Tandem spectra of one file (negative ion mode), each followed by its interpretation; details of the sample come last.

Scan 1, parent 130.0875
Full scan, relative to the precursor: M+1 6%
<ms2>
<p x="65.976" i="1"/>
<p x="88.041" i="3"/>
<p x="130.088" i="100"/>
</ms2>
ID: Ion formula C6H12NO2-; adduct and structure open. A better scan would help confirm this. Retention time: 84 s. CE 40.
Annotated peaks: 130.088: C6H12NO2- (precursor) | 88.041: C3H6NO2- (loss of C3H6)

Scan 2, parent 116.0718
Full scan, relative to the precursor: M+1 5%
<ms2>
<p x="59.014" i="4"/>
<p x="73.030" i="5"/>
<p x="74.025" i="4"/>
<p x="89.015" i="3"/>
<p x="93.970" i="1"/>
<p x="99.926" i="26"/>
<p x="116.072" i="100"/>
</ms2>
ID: Ion formula C5H10NO2-; adduct and structure open. Retention time: 85 s. CE 40.

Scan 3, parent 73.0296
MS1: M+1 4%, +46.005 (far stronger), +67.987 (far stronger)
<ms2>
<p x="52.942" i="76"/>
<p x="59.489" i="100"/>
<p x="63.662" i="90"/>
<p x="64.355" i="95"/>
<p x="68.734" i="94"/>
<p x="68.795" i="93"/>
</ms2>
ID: Ion formula C3H5O2-; adduct and structure open. A better scan would help confirm this. Much of the strong signal is not assigned to this ion. Retention time: 86 s. CE 40.

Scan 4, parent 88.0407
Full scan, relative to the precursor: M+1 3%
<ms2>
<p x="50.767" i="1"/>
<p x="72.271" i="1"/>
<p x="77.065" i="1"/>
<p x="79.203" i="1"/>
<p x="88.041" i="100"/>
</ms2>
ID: Best ion formula, uncertain: C3H6NO2-. Possibly formed in the source. Retention time: 87 s. CE 40.

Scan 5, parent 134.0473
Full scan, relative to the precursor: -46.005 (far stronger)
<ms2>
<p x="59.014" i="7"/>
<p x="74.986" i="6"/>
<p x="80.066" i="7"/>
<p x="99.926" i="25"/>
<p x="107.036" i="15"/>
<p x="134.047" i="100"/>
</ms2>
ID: Ion formula C5H4N5-; adduct and structure open. Retention time: 87 s. CE 40.

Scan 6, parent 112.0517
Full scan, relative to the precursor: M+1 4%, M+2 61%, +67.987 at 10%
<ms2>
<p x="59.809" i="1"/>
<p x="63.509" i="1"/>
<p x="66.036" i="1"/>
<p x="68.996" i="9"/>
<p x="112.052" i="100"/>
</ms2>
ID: Best ion formula, uncertain: C4H6N3O-. A better scan would help confirm this. Retention time: 91 s. CE 40.

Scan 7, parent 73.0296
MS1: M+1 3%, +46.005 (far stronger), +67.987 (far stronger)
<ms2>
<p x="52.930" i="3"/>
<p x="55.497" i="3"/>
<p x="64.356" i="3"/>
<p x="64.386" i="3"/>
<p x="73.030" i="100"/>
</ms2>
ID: Ion formula C3H5O2-; adduct and structure open. A better scan would help confirm this. Retention time: 91 s. CE 40.

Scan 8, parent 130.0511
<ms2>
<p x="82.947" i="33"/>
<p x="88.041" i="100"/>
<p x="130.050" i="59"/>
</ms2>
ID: Ion formula C5H8NO3-; adduct and structure open. Class: Carboxylic acids and derivatives. A better scan would help confirm this. The spectrum may be mixed. Retention time: 94 s. CE 40.
Annotated peaks: 130.050: C5H8NO3- (precursor) | 88.041: C3H6NO2- (loss of C2H2O)

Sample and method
Sample origin: Mus musculus
Mass spectrometer: Thermo Q Exactive Plus Orbitrap
Study design: Bone marrow-derived macrophages from wild-type and ApoE-knockout mice were profiled by HILIC LC-MS metabolomics to test how ApoE affects mitochondrial and central carbon metabolism. Wild-type cells were also stimulated with IL-4.
Treatment: untreated
Genotype: ApoE knockout
Material: bone marrow-derived macrophages
This injection: chromatography: HILIC; XBridge Amide (100 x 4.6mm, 3.5um)
Title: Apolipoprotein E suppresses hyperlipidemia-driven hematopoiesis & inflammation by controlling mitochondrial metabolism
